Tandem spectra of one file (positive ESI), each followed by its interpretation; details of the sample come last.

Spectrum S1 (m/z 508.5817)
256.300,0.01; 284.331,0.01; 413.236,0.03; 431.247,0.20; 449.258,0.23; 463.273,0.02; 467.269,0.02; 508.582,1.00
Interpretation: Tentative composition C35H74N+. Eluted at 10.6 min.

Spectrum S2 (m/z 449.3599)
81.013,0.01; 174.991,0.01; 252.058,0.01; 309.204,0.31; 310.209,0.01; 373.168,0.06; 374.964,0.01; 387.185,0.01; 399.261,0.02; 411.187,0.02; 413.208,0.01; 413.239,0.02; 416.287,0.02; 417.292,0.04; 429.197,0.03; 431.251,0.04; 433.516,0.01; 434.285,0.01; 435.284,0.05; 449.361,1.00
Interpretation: C26H50NaO4+; most likely C26H50O4 as [M+Na]+. No structure assigned. Class: Fatty Acyls. A better scan would help confirm this. Eluted at 10.7 min.
Structure candidates for C26H50O4 [M+Na]+, most likely first: bis(8-methylnonyl) hexanedioate, CC(C)CCCCCCCOC(=O)CCCCC(=O)OCCCCCCCC(C)C 0.22; bis(2-propylheptyl) hexanedioate, CCCCCC(CCC)COC(=O)CCCCC(=O)OCC(CCC)CCCCC 0.12; bis(2-ethyloctyl) hexanedioate, CCCCCCC(CC)COC(=O)CCCCC(=O)OCC(CC)CCCCCC 0.04; bis(5-methyl-2-propan-2-ylhexyl) hexanedioate, CC(C)CCC(COC(=O)CCCCC(=O)OCC(CCC(C)C)C(C)C)C(C)C 0.04; none of these 0.58
Assigned peaks: 309.204 C16H30NaO4+; 449.361 precursor

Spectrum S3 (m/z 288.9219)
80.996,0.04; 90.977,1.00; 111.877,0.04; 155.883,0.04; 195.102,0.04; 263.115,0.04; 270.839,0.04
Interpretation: Reads as inorganic or metal-containing ion. Eluted at 10.6 min.

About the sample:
Mass spectrometer: Thermo Fusion
Run type: standard
Material: metabolite standards
Dataset: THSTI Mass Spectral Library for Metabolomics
Tags: metabolomics, standards
